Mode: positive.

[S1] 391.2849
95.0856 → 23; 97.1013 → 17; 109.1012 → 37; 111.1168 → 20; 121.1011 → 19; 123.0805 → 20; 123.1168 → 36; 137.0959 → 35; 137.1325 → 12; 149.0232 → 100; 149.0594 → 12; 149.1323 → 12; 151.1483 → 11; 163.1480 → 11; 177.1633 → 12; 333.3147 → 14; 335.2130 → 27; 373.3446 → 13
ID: C24H39O4+; most likely C24H38O4 as [M+H]+. No structure assigned. This scan alone may not settle the call. Estimated probability 0.87. Retention time: 27.2 min.
Assigned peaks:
- 95.0856 C7H11+
- 97.1013 C7H13+
- 109.1012 C8H13+
- 111.1168 C8H15+
- 121.1011 C9H13+
- 123.0805 C8H11O+
- 123.1168 C9H15+
- 137.0959 C9H13O+
- 137.1325 C10H17+
- 149.0232 C8H5O3+
- 149.0594 C9H9O2+
- 149.1323 C11H17+
- 151.1483 C11H19+
- 163.1480 C12H19+
- 177.1633 C13H21+

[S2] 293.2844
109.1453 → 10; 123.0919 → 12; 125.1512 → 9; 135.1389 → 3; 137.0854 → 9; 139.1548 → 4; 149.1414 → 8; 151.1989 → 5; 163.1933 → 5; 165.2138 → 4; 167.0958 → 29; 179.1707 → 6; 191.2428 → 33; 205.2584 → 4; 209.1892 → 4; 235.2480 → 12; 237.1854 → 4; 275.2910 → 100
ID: Ion formula C20H37O+; adduct and structure open. This scan alone may not settle the call. Much of the strong signal is not assigned to this ion. Retention time: 27.2 min.

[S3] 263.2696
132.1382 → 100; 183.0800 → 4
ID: Ion formula probably C14H35N2O2+. Estimated probability 0.74. Retention time: 27.2 min.
Assigned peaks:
- 132.1382 C7H18NO+ (loss of C7H17NO)

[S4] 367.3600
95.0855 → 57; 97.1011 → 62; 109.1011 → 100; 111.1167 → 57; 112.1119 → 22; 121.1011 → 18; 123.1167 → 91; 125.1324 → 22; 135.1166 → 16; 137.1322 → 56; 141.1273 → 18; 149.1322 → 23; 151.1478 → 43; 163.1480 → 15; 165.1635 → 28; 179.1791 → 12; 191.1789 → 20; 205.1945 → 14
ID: A weak lead: FA 24:1, C24H46O2, [M+H]+. This scan alone may not settle the call. Estimated probability 0.56. Retention time: 27.6 min.
Assigned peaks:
- 95.0855 C7H11+
- 97.1011 C7H13+
- 109.1011 C8H13+
- 111.1167 C8H15+
- 121.1011 C9H13+
- 123.1167 C9H15+
- 125.1324 C9H17+
- 135.1166 C10H15+
- 137.1322 C10H17+
- 141.1273 C9H17O+
- 149.1322 C11H17+
- 151.1478 C11H19+
- 163.1480 C12H19+
- 165.1635 C12H21+
- 179.1791 C13H23+ (loss of C11H24O2)
- 191.1789 C14H23+ (loss of C10H24O2)

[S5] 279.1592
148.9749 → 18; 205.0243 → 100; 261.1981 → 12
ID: Ion formula C16H23O4+; adduct and structure open. This scan alone may not settle the call. Much of the strong signal is not assigned to this ion. Retention time: 27.7 min.

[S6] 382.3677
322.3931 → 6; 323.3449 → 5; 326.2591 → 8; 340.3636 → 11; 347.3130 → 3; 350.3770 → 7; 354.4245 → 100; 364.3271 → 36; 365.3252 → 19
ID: Ion formula probably C24H48NO2+. Retention time: 27.8 min.

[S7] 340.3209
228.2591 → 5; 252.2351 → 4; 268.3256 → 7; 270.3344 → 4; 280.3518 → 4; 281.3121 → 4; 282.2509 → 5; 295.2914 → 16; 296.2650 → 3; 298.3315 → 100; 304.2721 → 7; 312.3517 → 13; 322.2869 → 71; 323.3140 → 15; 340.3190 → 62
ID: Ion formula probably C21H42NO2+. This scan alone may not settle the call. Much of the strong signal is not assigned to this ion. Retention time: 27.8 min.

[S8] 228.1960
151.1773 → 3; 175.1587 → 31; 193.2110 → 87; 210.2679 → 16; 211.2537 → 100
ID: Ion formula C13H26NO2+; adduct and structure open. This scan alone may not settle the call. Much of the strong signal is not assigned to this ion. Retention time: 28.0 min.

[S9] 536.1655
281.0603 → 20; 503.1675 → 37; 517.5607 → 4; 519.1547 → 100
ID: Likely siloxane background ion. This scan alone may not settle the call. Estimated probability 0.93. Retention time: 28.0 min.

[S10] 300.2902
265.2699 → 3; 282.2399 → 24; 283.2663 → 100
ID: Ion formula probably C18H38NO2+. Retention time: 28.1 min.

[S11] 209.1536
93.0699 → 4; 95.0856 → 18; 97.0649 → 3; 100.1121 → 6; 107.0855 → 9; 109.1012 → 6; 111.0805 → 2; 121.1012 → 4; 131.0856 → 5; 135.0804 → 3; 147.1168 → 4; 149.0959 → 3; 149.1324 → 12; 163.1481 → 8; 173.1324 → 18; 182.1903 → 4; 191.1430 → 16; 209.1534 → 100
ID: C13H21O2+; most likely C13H20O2 as [M+H]+. No structure assigned. Estimated probability 0.75. Retention time: 28.3 min.
Assigned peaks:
- 93.0699 C7H9+ (loss of C6H12O2)
- 95.0856 C7H11+ (loss of C6H10O2)
- 97.0649 C6H9O+ (loss of C7H12O)
- 107.0855 C8H11+ (loss of C5H10O2)
- 109.1012 C8H13+ (loss of C5H8O2)
- 111.0805 C7H11O+ (loss of C6H10O)
- 121.1012 C9H13+ (loss of C4H8O2)
- 131.0856 C10H11+ (loss of C3H10O2)
- 135.0804 C9H11O+ (loss of C4H10O)
- 147.1168 C11H15+ (loss of C2H6O2)
- 149.0959 C10H13O+ (loss of C3H8O)
- 149.1324 C11H17+ (loss of C2H4O2)
- 163.1481 C12H19+ (loss of CH2O2)
- 173.1324 C13H17+ (loss of 2 H2O)
- 191.1430 C13H19O+ (loss of H2O)
- 209.1534 C13H21O2+ precursor

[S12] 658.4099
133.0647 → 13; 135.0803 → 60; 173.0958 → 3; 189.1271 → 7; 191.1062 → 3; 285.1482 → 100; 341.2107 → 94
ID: C41H56NO6+; most likely C41H52O6 as [M+NH4]+. No structure assigned. Estimated probability 0.87. Retention time: 28.4 min.
Chance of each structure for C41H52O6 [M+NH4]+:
- CC(C)(C)c1ccc(OCC(O)COc2ccc(C(C)(C)c3ccc(OCC(O)COc4ccc(C(C)(C)C)cc4)cc3)cc2)cc1 (in silico): 22%
- not listed: 78%
Assigned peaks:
- 133.0647 C9H9O+
- 135.0803 C9H11O+
- 189.1271 C13H17O+
- 285.1482 C18H21O3+
- 341.2107 C22H29O3+

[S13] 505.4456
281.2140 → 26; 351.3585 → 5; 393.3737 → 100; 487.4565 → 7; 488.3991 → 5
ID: Formula candidates: C29H61O6+ 0.27. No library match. Retention time: 28.5 min.

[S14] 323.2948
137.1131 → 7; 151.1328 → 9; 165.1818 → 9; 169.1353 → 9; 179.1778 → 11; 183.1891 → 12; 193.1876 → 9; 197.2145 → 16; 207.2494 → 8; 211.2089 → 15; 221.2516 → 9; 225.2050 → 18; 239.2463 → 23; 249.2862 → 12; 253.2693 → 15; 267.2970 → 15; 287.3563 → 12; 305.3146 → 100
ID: Ion formula C21H39O2+; adduct and structure open. This scan alone may not settle the call. Much of the strong signal is not assigned to this ion. Retention time: 28.5 min.

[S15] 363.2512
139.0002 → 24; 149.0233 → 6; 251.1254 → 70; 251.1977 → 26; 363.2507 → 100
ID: [M+Na]+ of C20H36O4; probably Bis(2-ethylhexyl), CCCCC(CC)COC(=O)C=CC(=O)OCC(CC)CCCC or a near isomer. Likely class: Fatty Acyls. Estimated probability 0.76. Retention time: 28.5 min.
Chance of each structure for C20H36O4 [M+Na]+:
- Bis(2-ethylhexyl), CCCCC(CC)COC(=O)C=CC(=O)OCC(CC)CCCC: 48%
- 2-Butenedioic acid (2Z)-, dioctyl ester, CCCCCCCCOC(=O)C=CC(=O)OCCCCCCCC: 7%
- bis(6-methylheptyl) (Z)-but-2-enedioate, CC(C)CCCCCOC(=O)C=CC(=O)OCCCCCC(C)C: 3%
- not listed: 42%
Assigned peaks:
- 139.0002 C4H4NaO4+
- 251.1254 C12H20NaO4+ (loss of C8H16)
- 251.1977 C14H28NaO2+ (loss of C6H8O2)
- 363.2507 C20H36NaO4+ precursor

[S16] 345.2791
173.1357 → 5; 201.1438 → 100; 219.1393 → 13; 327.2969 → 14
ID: Ion formula C23H37O2+; adduct and structure open. This scan alone may not settle the call. Much of the strong signal is not assigned to this ion. Retention time: 28.6 min.

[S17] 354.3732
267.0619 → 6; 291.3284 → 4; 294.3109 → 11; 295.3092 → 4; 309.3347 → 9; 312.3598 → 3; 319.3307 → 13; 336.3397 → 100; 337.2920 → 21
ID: Ion formula probably C23H48NO+. This scan alone may not settle the call. Estimated probability 0.82. Retention time: 28.7 min.

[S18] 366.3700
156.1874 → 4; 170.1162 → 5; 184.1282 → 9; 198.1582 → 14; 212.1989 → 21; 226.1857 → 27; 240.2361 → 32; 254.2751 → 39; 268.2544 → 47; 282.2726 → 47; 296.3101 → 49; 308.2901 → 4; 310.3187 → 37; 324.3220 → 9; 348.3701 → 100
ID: Ion formula C24H48NO+; adduct and structure open. This scan alone may not settle the call. Much of the strong signal is not assigned to this ion. Retention time: 28.7 min.

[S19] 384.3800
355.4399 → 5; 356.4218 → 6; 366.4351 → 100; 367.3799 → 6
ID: Ion formula probably C24H50NO2+. This scan alone may not settle the call. Much of the strong signal is not assigned to this ion. Retention time: 28.8 min.

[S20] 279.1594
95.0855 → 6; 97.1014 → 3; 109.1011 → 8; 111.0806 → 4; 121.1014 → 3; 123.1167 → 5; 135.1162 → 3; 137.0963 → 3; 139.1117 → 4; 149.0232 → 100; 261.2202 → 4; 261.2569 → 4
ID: C16H23O4+; most likely C16H22O4 as [M+H]+. No structure assigned. Likely class: Benzene and substituted derivatives. Estimated probability 0.94. Retention time: 28.8 min.
Chance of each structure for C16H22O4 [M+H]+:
- Dibutyl phthalate, CCCCOC(=O)c1ccccc1C(=O)OCCCC: 30%
- Diisobutyl phthalate, CC(C)COC(=O)c1ccccc1C(=O)OCC(C)C: 7%
- MEHP, CCCCC(CC)COC(=O)c1ccccc1C(=O)O: 5%
- not listed: 58%
Assigned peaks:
- 95.0855 C7H11+ (loss of C9H12O4)
- 109.1011 C8H13+ (loss of C8H10O4)
- 123.1167 C9H15+ (loss of C7H8O4)
- 149.0232 C8H5O3+ (loss of C8H18O)

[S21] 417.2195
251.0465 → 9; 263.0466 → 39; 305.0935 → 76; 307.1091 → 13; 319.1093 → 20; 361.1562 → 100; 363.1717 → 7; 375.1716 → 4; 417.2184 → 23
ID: Mass differences fit C4H8 to 361.1562. Formula candidates: C23H33N2O3S+ 0.19. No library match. Retention time: 28.9 min.

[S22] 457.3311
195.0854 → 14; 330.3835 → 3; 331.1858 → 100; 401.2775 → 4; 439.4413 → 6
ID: Ion formula probably C29H45O4+. This scan alone may not settle the call. Much of the strong signal is not assigned to this ion. Retention time: 29.1 min.

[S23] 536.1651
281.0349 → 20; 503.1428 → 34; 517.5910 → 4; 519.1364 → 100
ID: Likely siloxane background ion. This scan alone may not settle the call. Estimated probability 0.93. Retention time: 29.1 min.

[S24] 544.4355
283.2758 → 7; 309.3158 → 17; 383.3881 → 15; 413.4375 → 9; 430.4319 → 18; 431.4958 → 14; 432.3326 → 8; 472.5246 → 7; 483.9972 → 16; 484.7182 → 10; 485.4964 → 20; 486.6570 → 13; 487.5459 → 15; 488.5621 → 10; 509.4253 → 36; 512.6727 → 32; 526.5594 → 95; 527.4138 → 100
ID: Ion formula probably C34H58NO4+. Retention time: 29.2 min.

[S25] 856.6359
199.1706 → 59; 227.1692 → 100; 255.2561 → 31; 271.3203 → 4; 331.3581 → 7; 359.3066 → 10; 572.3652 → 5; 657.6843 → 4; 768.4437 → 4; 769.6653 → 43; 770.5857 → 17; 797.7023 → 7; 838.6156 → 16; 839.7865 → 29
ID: Ion formula probably C44H90NO14+. This scan alone may not settle the call. Much of the strong signal is not assigned to this ion. Retention time: 29.2 min.

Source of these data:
Organism: Homo sapiens
Mass spectrometer: LTQ Orbitrap Velos
Sample metadata: method: lipidomics LC-MS/MS, HSST3 column, positive mode; material: primary lung fibroblasts; treatment: icMERS-CoV infection; time: 12 h
Project: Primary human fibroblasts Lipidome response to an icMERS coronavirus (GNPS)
